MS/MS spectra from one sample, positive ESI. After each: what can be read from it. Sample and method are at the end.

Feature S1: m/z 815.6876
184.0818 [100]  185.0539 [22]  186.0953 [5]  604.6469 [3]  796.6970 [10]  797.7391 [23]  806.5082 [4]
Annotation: Tentative composition C47H94N2O6P+. The selected precursor is its M+2 isotope peak. RT 1388 s.

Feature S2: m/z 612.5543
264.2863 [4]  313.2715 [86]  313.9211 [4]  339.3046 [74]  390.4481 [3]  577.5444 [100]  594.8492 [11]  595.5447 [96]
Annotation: The ion is C37H74NO5+. A better scan would help confirm this. RT 1389 s.

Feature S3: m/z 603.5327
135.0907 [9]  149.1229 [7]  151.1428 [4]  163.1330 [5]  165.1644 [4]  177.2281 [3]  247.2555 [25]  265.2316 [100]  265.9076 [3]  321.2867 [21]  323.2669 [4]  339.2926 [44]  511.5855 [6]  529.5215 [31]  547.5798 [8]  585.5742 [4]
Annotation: The ion is C39H71O4+. A better scan would help confirm this. RT 1393 s.

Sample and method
Organism: Homo sapiens
Study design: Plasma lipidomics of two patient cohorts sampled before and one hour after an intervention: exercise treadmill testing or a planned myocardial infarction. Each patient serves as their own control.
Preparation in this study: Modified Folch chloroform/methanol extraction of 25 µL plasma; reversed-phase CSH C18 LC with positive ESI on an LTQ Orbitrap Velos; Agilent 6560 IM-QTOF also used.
Sample metadata: method: LC-MS positive mode, Orbitrap Velos, CSH column; extract: modified Folch chloroform/methanol; material: plasma
Study: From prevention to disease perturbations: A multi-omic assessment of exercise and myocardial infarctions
